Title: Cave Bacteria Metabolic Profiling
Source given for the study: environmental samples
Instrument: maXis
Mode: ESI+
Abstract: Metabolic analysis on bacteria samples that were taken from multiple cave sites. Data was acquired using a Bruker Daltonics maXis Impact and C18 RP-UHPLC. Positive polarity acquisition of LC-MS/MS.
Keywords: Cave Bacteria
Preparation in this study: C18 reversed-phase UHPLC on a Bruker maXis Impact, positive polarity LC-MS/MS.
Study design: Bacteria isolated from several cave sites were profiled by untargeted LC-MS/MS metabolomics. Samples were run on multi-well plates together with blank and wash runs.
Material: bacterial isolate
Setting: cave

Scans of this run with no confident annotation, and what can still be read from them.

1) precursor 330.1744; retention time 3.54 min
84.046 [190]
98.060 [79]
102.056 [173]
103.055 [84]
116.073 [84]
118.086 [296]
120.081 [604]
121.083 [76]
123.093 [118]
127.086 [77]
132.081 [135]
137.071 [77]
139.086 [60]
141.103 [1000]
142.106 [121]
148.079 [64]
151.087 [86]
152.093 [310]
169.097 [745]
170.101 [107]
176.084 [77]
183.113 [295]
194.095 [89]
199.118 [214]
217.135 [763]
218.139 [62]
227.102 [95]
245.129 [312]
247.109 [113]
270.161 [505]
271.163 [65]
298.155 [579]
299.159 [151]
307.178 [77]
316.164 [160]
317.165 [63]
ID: Small ions: 123.093 C7H11N2+, 118.086 C5H12NO2+, 102.056 C4H8NO2+, 84.046 C4H6NO+. Possible markers: 84.046 (glutamate or glutamine fragment).

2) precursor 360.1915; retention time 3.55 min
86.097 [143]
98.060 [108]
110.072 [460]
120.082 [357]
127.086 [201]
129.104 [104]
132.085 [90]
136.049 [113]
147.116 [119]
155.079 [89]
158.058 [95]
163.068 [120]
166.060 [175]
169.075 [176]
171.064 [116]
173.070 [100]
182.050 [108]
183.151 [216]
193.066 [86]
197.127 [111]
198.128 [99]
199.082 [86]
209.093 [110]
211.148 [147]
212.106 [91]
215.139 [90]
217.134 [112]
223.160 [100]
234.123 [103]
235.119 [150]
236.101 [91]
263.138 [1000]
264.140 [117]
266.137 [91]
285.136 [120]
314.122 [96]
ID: Ion formula probably C19H26N3O4+. This spectrum alone may not be enough to confirm it.
Ranked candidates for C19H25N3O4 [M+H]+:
  Pro-Phe-Pro, O=C(NC(Cc1ccccc1)C(=O)N1CCCC1C(=O)O)C1CCCN1, p=26%
  Phe-Pro-Pro, NC(Cc1ccccc1)C(=O)N1CCCC1C(=O)N1CCCC1C(=O)O, p=3%
  none of these, p=71%

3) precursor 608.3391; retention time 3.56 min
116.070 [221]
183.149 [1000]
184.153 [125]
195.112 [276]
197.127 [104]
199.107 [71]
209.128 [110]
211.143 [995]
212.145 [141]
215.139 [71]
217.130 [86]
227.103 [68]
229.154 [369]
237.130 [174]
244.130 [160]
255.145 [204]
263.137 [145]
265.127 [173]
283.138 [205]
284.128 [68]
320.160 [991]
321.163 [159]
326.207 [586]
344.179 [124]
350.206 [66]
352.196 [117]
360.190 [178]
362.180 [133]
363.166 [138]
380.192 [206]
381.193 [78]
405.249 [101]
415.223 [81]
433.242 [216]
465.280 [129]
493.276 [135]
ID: Ion C28H46N7O8+, likely [M+H]+ of C28H45N7O8; structure open.

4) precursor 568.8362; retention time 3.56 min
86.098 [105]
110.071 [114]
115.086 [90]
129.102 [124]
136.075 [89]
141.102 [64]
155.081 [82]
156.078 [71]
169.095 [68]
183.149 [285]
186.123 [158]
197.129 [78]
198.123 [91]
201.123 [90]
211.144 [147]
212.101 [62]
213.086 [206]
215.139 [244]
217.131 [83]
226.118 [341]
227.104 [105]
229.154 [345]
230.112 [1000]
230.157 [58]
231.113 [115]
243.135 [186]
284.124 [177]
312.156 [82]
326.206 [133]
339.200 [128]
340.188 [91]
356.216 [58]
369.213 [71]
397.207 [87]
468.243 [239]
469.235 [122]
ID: Small ions: 115.086 C5H11N2O+, 86.098 C5H12N+.

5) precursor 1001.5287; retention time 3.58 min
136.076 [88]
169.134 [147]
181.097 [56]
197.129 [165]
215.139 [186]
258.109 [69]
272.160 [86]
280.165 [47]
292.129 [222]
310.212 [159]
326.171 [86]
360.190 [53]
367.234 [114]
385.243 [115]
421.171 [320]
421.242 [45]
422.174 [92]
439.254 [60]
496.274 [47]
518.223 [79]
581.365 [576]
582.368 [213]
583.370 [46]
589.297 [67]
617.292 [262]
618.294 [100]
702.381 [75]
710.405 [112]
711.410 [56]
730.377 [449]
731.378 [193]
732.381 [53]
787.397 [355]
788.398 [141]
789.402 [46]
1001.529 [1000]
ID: Ion C47H73N10O14+, likely [M+H]+ of C47H72N10O14; structure open. Likely class: Carboxylic acids and derivatives.
Ranked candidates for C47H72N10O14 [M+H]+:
  CC(C)CC(NC(=O)C(NC(=O)C1CCCN1C(=O)C(CCC(=O)O)NC(=O)C(CCC(N)=O)NC(=O)C(N)Cc1ccc(O)cc1)C(C)C)C(=O)NCC(=O)N1CCCC1C(=O)NC(C(=O)O)C(C)C, p=43%
  none of these, p=57%

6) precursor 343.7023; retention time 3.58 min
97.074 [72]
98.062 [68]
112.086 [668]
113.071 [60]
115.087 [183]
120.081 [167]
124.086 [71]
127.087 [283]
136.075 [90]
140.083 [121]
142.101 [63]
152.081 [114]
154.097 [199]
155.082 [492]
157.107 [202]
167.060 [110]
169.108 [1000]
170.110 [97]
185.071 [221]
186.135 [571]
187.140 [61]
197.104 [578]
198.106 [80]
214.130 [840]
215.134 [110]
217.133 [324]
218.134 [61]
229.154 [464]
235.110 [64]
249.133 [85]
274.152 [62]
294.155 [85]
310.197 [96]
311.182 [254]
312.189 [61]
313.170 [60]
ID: Small ions: 115.087 C5H11N2O+, 98.062 C5H8NO+.

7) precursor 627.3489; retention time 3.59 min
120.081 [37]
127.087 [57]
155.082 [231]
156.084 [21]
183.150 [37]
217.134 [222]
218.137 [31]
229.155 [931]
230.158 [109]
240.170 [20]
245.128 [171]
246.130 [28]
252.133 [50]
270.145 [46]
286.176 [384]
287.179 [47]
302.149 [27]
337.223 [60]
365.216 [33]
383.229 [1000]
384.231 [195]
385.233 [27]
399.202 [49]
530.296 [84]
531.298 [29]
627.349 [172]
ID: [M+H]+ of C32H46N6O7; probably Isoleucine, L-prolyl-phenylalanyl-prolylglycyl-prolyl-, CCC(C)C(NC(=O)C1CCCN1C(=O)CNC(=O)C1CCCN1C(=O)C(Cc1ccccc1)NC(=O)C1CCCN1)C(=O)O or a near isomer.
Ranked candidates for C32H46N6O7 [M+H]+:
  Isoleucine, L-prolyl-phenylalanyl-prolylglycyl-prolyl-, CCC(C)C(NC(=O)C1CCCN1C(=O)CNC(=O)C1CCCN1C(=O)C(Cc1ccccc1)NC(=O)C1CCCN1)C(=O)O, p=71%
  CC(C)CC(NC(=O)C1CCCN1C(=O)CNC(=O)C1CCCN1C(=O)C(Cc1ccccc1)NC(=O)C1CCCN1)C(=O)O (in silico), p=3%
  none of these, p=26%

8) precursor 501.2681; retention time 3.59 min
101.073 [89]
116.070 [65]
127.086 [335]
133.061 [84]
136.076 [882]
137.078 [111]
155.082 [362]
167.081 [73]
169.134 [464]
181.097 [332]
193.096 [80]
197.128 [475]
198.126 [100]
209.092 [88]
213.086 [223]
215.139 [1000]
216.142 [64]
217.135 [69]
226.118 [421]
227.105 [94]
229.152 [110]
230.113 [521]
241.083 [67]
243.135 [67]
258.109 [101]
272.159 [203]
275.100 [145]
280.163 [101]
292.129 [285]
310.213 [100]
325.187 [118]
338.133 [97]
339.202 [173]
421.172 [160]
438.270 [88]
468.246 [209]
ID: Ion formula probably C21H37N6O8+. This spectrum alone may not be enough to confirm it.

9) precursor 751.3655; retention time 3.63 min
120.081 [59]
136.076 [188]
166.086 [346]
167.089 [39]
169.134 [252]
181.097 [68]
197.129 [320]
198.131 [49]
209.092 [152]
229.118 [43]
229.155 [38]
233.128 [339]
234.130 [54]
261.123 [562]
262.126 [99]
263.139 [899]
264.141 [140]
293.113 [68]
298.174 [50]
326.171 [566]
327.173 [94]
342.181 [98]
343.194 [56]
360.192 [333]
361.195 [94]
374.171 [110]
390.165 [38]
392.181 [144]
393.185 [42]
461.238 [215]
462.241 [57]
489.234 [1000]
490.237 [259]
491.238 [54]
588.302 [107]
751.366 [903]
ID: [M+H]+ of C38H50N6O10; probably CC(C)C(NC(=O)C1CCCN1C(=O)C(N)Cc1ccc(O)cc1)C(=O)NC(CCC(=O)O)C(=O)N1CCCC1C(=O)NC(Cc1ccccc1)C(=O)O or a near isomer. Likely class: Carboxylic acids and derivatives.
Ranked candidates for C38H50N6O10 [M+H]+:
  CC(C)C(NC(=O)C1CCCN1C(=O)C(N)Cc1ccc(O)cc1)C(=O)NC(CCC(=O)O)C(=O)N1CCCC1C(=O)NC(Cc1ccccc1)C(=O)O, p=78%
  none of these, p=22%

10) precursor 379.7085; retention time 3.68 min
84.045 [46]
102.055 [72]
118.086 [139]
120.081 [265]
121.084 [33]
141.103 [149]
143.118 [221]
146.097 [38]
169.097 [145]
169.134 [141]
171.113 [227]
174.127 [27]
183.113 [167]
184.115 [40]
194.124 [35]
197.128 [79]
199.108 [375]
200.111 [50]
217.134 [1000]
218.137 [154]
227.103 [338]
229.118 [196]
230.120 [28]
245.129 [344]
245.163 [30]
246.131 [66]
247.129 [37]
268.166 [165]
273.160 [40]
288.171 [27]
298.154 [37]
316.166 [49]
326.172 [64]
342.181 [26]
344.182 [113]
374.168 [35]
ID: Small ions: 118.086 C5H12NO2+, 102.055 C4H8NO2+.

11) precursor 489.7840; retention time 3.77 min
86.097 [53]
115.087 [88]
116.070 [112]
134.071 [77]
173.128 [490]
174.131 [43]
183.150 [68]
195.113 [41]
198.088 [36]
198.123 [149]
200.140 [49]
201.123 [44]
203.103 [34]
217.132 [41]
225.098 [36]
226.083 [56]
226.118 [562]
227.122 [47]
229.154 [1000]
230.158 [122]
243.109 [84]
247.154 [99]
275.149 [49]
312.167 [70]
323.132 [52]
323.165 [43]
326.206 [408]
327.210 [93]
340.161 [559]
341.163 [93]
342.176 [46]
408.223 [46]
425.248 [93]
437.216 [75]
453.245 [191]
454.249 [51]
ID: Small ions: 116.070 C5H10NO2+, 115.087 C5H11N2O+, 86.097 C5H12N+.

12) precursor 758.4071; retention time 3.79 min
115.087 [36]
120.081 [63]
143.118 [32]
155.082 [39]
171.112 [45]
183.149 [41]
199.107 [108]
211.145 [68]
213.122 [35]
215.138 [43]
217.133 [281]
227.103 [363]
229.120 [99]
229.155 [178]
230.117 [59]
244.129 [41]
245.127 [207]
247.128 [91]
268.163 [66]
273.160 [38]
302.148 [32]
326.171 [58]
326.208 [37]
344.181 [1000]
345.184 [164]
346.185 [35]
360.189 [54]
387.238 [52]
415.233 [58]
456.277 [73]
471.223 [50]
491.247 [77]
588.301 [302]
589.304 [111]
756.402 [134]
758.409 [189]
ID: Ion C37H56N7O10+, likely [M+H]+ of C37H55N7O10; structure open. Likely class: Carboxylic acids and derivatives.
Ranked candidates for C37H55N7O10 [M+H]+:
  CC(NC(=O)C(N)C(C)C)C(=O)N1CCCC1C(=O)NC(Cc1ccccc1)C(=O)N1CCCC1C(=O)NC(CCC(=O)O)C(=O)NC(C(=O)O)C(C)C (in silico), p=22%
  none of these, p=78%

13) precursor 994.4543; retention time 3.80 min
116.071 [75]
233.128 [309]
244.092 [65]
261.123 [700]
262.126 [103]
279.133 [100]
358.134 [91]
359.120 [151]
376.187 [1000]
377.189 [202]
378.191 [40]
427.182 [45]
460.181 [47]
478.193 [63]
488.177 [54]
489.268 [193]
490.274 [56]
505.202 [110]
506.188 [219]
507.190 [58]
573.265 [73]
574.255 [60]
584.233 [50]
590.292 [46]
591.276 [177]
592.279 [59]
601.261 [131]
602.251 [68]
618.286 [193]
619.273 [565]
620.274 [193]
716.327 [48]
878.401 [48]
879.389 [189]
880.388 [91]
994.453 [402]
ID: Ion formula probably C47H64N9O15+.

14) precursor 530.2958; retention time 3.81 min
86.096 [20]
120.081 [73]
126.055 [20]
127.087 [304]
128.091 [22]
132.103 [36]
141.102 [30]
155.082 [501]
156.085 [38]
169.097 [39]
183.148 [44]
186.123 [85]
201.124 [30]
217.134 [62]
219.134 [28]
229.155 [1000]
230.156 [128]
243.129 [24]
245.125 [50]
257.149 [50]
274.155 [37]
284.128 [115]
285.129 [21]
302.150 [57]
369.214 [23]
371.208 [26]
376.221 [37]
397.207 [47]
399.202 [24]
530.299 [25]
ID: [M+H]+ of C27H39N5O6; a weak lead is CCC(C)C(NC(=O)C1CCCN1C(=O)C(Cc1ccccc1)NC(=O)C1CCCN1C(=O)CN)C(=O)O or something close to it.
Ranked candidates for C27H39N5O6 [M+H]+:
  CCC(C)C(NC(=O)C1CCCN1C(=O)C(Cc1ccccc1)NC(=O)C1CCCN1C(=O)CN)C(=O)O, p=29%
  CC(C)CC(NC(=O)C1CCCN1C(=O)C(Cc1ccccc1)NC(=O)C1CCCN1C(=O)CN)C(=O)O, p=17%
  none of these, p=54%

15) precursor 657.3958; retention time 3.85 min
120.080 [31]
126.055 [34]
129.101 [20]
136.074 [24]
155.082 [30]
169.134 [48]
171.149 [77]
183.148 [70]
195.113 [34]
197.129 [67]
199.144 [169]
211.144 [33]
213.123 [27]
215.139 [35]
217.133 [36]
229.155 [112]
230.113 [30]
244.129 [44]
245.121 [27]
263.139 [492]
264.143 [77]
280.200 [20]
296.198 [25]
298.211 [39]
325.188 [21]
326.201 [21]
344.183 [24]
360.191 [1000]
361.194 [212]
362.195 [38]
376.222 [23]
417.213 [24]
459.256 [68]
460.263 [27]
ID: [M+H]+ of C34H52N6O7; probably CC(C)C(N)C(=O)NC(C(=O)NC(C(=O)N1CCCC1C(=O)N1CCCC1C(=O)NC(Cc1ccccc1)C(=O)O)C(C)C)C(C)C or a near isomer. Likely class: Polypeptides.
Ranked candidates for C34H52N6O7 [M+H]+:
  CC(C)C(N)C(=O)NC(C(=O)NC(C(=O)N1CCCC1C(=O)N1CCCC1C(=O)NC(Cc1ccccc1)C(=O)O)C(C)C)C(C)C, p=70%
  none of these, p=30%

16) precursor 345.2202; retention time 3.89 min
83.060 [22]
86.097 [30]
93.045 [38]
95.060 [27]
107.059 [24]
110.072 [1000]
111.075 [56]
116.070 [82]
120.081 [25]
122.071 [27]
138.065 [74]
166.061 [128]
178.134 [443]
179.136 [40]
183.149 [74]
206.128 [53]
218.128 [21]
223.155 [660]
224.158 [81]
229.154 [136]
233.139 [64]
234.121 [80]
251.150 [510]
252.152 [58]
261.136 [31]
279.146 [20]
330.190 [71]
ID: Reads as magnesium adduct ion (MgC13H34N2O5Na+).
